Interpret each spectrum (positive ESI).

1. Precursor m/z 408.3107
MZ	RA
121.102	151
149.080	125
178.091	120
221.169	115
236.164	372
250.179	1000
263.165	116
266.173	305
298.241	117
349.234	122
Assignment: By mass alone: 121.102 C9H13+. Formula candidates: C24H42NO4+, score 0.67. Observed at 7.6 min.

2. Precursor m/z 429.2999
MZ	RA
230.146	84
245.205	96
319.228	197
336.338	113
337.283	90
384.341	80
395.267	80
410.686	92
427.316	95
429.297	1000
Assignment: No confident match or formula. Observed at 7.5 min.

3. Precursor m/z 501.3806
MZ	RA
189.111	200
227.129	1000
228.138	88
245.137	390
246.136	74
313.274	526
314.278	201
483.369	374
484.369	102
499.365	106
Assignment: Neutral losses: H2O to 483.369. Fragments: 483.369 C28H51O6+, 313.274 C19H37O3+, 245.137 C12H21O5+, 227.129 C12H19O4+, 189.111 C9H17O4+. Ion formula probably C28H53O7+. Observed at 7.7 min.

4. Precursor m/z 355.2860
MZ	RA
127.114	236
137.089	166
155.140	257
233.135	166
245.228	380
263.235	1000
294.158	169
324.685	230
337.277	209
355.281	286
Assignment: Neutral losses: H2O to 337.277. Ion formula probably C21H39O4+. Some main peaks are unassigned, so the spectrum may be mixed. Observed at 6.9 min.

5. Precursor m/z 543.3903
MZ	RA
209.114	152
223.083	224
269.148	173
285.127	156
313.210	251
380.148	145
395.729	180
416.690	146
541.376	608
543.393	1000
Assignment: Composition C28H56NaO8+; not identified further. This ion alone may not settle the call. Observed at 7.6 min.

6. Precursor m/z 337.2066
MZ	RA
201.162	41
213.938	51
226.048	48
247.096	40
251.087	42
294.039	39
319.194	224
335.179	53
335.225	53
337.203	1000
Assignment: Neutral losses: H2O to 319.194. Formula candidates: C17H29N4OS+, score 0.17. Observed at 7.3 min.

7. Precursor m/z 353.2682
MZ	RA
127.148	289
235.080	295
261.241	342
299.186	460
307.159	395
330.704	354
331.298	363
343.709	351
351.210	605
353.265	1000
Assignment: Composition C19H38NaO4+; not identified further. This ion alone may not settle the call. Some main peaks are unassigned, so the spectrum may be mixed. Observed at 7.1 min.

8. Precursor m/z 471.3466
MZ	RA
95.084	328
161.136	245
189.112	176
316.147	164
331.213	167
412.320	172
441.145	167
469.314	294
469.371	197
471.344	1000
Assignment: Assigned ions: 189.112 C9H17O4+, 95.084 C7H11+. Ion formula probably C30H47O4+. Some main peaks are unassigned, so the spectrum may be mixed. Observed at 7.3 min.

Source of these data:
Acquired on: maXis
Sample: run type: blank; method: C18 reverse phase, ESI positive, maXis
Data set: Shiseido skin samples
